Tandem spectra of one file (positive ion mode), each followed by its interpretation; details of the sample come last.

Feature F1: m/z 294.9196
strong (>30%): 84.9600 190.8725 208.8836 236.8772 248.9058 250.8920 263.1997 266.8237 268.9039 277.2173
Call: Likely inorganic or metal-containing ion. This scan alone may not settle the call. The spectrum may be mixed. Observed at 823 s. Collision energy 32.

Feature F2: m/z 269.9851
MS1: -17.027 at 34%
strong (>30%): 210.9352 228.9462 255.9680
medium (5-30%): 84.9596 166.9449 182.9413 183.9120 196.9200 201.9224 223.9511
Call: Likely inorganic or metal-containing ion. Observed at 821 s. Collision energy 32.

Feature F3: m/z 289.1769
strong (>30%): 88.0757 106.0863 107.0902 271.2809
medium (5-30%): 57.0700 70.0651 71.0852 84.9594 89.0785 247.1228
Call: Small ions: 106.0863 C4H12NO2+, 88.0757 C4H10NO+, 71.0852 C5H11+, 70.0651 C4H8N+, 57.0700 C4H9+. Commonly read as 70.0651 (proline immonium), though other structures fit. The spectrum may be mixed. Observed at 821 s. Collision energy 32.

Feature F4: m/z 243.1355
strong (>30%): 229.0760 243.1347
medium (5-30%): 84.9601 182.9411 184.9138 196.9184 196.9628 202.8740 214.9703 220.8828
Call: Unknown. The spectrum may be mixed. Observed at 823 s. Collision energy 32.

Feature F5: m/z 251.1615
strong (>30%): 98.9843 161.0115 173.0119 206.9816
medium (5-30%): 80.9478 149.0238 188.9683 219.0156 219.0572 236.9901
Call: Not annotated. The spectrum may be mixed. Observed at 821 s. Collision energy 32.

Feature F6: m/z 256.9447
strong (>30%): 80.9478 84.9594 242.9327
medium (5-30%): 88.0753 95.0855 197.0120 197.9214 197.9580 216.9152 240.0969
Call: Likely inorganic or metal-containing ion. The spectrum may be mixed. Observed at 816 s. Collision energy 32.

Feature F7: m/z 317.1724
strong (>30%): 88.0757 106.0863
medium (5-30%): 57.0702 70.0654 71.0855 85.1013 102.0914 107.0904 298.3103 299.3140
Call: Small ions: 106.0863 C4H12NO2+, 102.0914 C5H12NO+, 88.0757 C4H10NO+, 85.1013 C6H13+, 71.0855 C5H11+, 70.0654 C4H8N+, 57.0702 C4H9+. Commonly read as 70.0654 (proline immonium), though other structures fit. The spectrum may be mixed. Observed at 823 s. Collision energy 32.

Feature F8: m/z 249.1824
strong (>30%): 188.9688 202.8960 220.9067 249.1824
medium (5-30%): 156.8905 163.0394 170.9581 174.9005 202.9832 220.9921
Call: Likely inorganic or metal-containing ion. The spectrum may be mixed. Observed at 817 s. Collision energy 32.

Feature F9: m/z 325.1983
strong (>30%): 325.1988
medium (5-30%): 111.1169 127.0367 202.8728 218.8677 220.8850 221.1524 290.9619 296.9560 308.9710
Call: C16H30NaO5+; most likely C16H30O5 as [M+Na]+. No structure assigned. The spectrum may be mixed. Observed at 824 s. Collision energy 32.

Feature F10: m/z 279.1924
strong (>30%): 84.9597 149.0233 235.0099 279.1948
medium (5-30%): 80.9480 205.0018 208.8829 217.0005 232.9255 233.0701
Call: No annotation. The spectrum may be mixed. Observed at 822 s. Collision energy 32.

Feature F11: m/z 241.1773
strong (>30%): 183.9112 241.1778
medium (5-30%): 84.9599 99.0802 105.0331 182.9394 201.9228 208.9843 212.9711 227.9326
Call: Unknown. The spectrum may be mixed. Observed at 818 s. Collision energy 32.

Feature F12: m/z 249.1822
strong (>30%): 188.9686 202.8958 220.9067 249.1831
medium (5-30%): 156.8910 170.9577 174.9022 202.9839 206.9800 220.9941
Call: Likely inorganic or metal-containing ion. The spectrum may be mixed. Observed at 821 s. Collision energy 32.

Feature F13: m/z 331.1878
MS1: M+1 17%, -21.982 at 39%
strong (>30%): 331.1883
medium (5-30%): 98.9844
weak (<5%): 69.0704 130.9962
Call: Tentative composition C18H28NaO4+. Observed at 817 s. Collision energy 32.
Fragment ions: 331.1883 C18H28NaO4+ precursor | 69.0704 C5H9+

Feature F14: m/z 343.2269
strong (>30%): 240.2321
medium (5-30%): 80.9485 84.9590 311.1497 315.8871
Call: Composition C22H31O3+; not identified further. This scan alone may not settle the call. Much of the strong signal is not assigned to this ion. The spectrum may be mixed. Observed at 817 s. Collision energy 32.

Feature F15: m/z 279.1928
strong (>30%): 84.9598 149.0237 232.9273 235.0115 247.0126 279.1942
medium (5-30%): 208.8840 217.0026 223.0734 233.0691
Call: Tentative composition C15H28NaO3+. This ion alone may not settle the call. Much of the strong signal is not assigned to this ion. The spectrum may be mixed. Observed at 818 s. Collision energy 32.

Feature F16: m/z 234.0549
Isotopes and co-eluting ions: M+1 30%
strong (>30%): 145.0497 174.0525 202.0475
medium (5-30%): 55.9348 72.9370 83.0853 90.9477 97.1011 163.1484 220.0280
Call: Small ions: 145.0497 C6H9O4+, 83.0853 C6H11+. Observed at 819 s. Collision energy 32.

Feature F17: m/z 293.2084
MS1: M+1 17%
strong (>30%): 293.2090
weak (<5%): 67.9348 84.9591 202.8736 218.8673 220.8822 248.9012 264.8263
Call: Likely inorganic or metal-containing ion. Observed at 819 s. Collision energy 32.

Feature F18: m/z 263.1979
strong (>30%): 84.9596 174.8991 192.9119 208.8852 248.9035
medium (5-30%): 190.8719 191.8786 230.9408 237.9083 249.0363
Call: Likely inorganic or metal-containing ion. The spectrum may be mixed. Observed at 822 s. Collision energy 32.

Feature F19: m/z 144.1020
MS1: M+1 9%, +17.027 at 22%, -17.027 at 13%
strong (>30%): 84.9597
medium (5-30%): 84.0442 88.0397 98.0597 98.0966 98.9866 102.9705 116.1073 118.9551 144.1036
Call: Composition C7H14NO2+; not identified further. Much of the strong signal is not assigned to this ion. Observed at 818 s. Collision energy 32.

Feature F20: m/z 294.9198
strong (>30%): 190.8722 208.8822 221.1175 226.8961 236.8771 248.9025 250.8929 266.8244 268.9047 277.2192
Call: Likely inorganic or metal-containing ion. The spectrum may be mixed. Observed at 818 s. Collision energy 32.

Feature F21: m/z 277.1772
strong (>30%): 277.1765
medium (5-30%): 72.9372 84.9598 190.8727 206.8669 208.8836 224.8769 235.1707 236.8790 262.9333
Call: Likely inorganic or metal-containing ion. The spectrum may be mixed. Observed at 819 s. Collision energy 32.

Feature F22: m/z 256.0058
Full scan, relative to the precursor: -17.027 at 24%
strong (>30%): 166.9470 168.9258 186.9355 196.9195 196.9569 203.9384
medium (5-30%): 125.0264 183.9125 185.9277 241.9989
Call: Likely inorganic or metal-containing ion. Observed at 822 s. Collision energy 32.

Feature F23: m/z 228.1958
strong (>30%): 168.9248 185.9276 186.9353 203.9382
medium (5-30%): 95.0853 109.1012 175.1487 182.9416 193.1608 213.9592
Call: Tentative composition C13H26NO2+. This spectrum alone may not be enough to confirm it. Much of the strong signal is not assigned to this ion. The spectrum may be mixed. Observed at 817 s. Collision energy 32.

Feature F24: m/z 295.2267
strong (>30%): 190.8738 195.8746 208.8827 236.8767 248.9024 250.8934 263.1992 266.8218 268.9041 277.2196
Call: No annotation. The spectrum may be mixed. Observed at 823 s. Collision energy 32.

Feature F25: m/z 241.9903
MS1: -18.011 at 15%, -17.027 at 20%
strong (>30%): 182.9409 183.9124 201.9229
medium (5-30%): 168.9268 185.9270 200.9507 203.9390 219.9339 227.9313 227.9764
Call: Likely inorganic or metal-containing ion. Observed at 823 s. Collision energy 32.

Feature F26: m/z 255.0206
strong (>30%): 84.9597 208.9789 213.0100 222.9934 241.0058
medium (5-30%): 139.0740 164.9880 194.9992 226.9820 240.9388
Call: Probably not a sample metabolite as such: calcium adduct ion, CaC6H15O6S+. The spectrum may be mixed. Observed at 820 s. Collision energy 32.

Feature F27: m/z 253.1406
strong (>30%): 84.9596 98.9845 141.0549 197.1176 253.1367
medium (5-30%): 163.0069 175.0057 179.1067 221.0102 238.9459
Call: Unassigned. The spectrum may be mixed. Observed at 821 s. Collision energy 32.

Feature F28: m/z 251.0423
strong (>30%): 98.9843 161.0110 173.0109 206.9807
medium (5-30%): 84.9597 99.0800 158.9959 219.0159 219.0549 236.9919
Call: Likely metal adduct ion. The spectrum may be mixed. Observed at 822 s. Collision energy 32.

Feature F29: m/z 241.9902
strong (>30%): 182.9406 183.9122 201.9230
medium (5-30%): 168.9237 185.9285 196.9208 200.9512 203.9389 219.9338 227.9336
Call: Likely inorganic or metal-containing ion. The spectrum may be mixed. Observed at 819 s. Collision energy 32.

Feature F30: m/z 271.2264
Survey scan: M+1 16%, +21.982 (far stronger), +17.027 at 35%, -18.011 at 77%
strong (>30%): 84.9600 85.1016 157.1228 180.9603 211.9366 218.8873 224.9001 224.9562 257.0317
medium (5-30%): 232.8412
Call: Tentative composition C16H31O3+. This ion alone may not settle the call. Observed at 819 s. Collision energy 32.

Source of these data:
MS platform: Thermo Q Exactive HF-X Orbitrap
Study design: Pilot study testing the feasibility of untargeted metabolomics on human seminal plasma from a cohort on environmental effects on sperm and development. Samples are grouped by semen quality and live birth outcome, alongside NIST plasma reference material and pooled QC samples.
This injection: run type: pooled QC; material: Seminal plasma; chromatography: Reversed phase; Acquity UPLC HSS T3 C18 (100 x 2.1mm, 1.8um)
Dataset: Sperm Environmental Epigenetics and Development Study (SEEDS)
